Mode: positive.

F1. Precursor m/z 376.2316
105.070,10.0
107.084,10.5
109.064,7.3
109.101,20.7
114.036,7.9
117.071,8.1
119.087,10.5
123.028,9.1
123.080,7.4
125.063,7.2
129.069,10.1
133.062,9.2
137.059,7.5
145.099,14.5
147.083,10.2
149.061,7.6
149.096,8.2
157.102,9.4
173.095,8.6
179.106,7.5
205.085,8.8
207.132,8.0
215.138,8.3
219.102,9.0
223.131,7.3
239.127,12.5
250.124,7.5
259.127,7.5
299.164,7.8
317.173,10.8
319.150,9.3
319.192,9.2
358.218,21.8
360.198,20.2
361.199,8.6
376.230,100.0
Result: Best ion formula, uncertain: C22H34NO2S+. Another ion of the same compound would help confirm this. Retention 2.9 min.

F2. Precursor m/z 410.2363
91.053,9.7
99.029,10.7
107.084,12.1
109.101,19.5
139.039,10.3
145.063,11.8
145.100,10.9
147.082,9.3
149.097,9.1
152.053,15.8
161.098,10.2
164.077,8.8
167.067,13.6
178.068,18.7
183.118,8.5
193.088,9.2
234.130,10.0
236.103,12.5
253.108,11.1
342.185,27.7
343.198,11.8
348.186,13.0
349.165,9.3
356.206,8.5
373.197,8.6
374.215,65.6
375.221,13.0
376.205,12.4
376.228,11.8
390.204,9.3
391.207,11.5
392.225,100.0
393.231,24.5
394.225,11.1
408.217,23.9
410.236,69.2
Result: Losses from the precursor: H2O to 392.225, 2 H2O to 374.215. Best ion formula, uncertain: C22H36NO4S+. Estimated probability 0.87. Retention 2.9 min.

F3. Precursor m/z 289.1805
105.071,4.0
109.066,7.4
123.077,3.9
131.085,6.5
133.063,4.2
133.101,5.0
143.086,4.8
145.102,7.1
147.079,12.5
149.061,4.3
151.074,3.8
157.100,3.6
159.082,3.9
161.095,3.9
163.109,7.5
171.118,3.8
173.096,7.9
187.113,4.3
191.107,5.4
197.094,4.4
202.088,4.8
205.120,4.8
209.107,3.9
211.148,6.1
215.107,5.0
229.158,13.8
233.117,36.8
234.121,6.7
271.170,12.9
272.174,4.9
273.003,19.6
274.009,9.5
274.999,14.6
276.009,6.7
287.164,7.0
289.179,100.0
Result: Losses from the precursor: H2O to 271.170, C4H8 to 233.117, C2H4O2 to 229.158. Likely formula C18H24O3 ([M+H]+, ion C18H25O3+). Retention 2.9 min.

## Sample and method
Species: Cyanobacteria
Mass spectrometer: maXis
Study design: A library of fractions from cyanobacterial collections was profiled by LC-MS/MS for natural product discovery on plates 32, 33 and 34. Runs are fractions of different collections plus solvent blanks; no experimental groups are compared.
Title: Cyanobacteria Plate 32 33 34
